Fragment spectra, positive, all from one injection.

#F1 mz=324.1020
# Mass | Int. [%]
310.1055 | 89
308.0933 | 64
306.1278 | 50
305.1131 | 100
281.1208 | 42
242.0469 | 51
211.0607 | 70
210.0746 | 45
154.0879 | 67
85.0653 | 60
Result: Low-mass fragments fit 85.0653 C5H9O+. Elutes at 158 s.

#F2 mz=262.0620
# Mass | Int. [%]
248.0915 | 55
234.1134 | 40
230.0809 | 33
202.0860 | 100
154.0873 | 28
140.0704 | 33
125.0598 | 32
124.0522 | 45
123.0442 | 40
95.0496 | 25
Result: Low-mass fragments fit 123.0442 C7H7O2+, 95.0496 C6H7O+. Elutes at 159 s.

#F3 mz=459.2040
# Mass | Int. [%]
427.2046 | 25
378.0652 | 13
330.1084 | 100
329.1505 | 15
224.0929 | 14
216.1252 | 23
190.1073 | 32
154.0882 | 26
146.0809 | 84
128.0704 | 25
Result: Low-mass fragments fit 146.0809 C6H12NO3+. Elutes at 158 s.

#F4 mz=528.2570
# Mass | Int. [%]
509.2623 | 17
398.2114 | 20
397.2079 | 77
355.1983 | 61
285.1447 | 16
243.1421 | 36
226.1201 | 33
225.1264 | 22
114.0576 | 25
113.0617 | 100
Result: Unknown. Elutes at 162 s.

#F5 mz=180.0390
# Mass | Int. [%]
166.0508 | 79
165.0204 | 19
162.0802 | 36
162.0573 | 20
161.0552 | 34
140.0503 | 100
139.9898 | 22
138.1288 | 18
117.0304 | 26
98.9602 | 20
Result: Not annotated. Elutes at 163 s.

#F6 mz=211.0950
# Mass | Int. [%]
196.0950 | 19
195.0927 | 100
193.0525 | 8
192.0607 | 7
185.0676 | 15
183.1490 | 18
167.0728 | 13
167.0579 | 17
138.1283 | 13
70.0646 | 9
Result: Low-mass fragments fit 70.0646 C4H8N+. Elutes at 161 s.

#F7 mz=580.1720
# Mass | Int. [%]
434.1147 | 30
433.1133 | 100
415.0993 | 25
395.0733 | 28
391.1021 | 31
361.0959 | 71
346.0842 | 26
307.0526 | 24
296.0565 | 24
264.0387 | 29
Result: Unassigned. Elutes at 162 s.

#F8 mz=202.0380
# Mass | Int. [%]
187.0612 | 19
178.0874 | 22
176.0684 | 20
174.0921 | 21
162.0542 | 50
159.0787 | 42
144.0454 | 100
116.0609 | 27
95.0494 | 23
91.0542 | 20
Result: Low-mass fragments fit 95.0494 C6H7O+. Elutes at 159 s.

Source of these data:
Instrument: Xevo TQ MS
Run type: pooled QC
Study: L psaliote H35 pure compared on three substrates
Tags: Hyperparasite fungi
